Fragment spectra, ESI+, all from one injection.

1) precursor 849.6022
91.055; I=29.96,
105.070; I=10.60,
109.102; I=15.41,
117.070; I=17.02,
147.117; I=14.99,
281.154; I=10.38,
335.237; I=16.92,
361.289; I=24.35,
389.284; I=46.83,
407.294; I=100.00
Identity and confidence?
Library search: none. Formula: undetermined. By mass alone: 147.117 C11H15+, 117.070 C9H9+, 109.102 C8H13+, 105.070 C8H9+, 91.055 C7H7+. tR 447 s.

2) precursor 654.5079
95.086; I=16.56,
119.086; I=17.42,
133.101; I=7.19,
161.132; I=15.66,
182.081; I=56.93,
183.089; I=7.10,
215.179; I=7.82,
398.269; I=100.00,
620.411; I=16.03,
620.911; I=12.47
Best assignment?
Likely formula C41H67NO5 ([M+H]+, ion C41H68NO5+). Confidence 0.78. tR 478 s.

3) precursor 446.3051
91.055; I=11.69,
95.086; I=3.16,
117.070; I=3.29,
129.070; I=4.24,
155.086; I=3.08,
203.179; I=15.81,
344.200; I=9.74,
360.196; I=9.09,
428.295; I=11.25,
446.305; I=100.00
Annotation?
Likely formula C30H39NO2 ([M+H]+, ion C30H40NO2+). Confidence 0.81. tR 492 s.

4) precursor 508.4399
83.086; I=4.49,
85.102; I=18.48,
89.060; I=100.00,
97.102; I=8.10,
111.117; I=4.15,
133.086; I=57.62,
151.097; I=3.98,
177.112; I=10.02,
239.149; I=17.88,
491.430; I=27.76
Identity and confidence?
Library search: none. Formula: undetermined. By mass alone: 133.086 C6H13O3+, 97.102 C7H13+, 89.060 C4H9O2+, 85.102 C6H13+. tR 499 s.

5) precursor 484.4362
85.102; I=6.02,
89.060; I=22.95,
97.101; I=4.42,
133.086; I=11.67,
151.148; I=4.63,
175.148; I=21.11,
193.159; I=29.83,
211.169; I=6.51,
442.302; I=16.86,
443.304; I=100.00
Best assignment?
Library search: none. Formula: undetermined. By mass alone: 133.086 C6H13O3+, 89.060 C4H9O2+, 85.102 C6H13+. tR 500 s.

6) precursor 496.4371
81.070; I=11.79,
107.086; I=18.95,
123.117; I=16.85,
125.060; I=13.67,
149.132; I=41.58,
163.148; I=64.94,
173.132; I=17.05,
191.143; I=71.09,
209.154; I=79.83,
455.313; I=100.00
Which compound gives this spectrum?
Likely formula C30H54O4 ([M+NH4]+, ion C30H58NO4+). Confidence 0.92. tR 509 s.

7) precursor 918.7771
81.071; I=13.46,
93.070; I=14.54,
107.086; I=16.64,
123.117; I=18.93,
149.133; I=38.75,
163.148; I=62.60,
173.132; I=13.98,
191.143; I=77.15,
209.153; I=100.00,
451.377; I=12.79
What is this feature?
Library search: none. Formula: undetermined. By mass alone: 163.148 C12H19+, 149.133 C11H17+, 123.117 C9H15+, 107.086 C8H11+, 93.070 C7H9+. tR 512 s.

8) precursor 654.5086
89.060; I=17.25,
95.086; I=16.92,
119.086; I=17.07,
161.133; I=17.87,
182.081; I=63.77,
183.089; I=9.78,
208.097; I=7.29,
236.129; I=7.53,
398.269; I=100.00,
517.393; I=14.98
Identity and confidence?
Likely formula C41H67NO5 ([M+H]+, ion C41H68NO5+). Confidence 0.77. tR 520 s.

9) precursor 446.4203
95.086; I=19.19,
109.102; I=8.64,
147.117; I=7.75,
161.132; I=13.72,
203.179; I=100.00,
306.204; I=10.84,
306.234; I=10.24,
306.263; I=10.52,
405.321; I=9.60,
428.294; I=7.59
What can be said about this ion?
Ion formula probably C26H56NO4+. Confidence 0.79. tR 522 s.

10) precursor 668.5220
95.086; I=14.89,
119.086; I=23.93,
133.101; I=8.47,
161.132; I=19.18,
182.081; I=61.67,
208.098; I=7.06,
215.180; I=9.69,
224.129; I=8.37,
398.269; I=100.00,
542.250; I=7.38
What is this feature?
Ion formula probably C42H70NO5+. Confidence 0.50. tR 525 s.

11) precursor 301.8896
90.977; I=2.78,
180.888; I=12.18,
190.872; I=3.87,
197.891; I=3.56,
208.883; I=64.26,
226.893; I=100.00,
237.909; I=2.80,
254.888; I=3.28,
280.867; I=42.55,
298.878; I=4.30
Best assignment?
Reads as inorganic or metal-containing ion. Confidence 0.80. tR 639 s.

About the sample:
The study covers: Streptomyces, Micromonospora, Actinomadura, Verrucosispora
Acquired on: Q Exactive
This injection: extract: ethyl acetate; method: Q Exactive, C18, positive mode; time: 7 days; medium: medium A1; material: bacterial culture crude extract; strain: PTE-036
Project: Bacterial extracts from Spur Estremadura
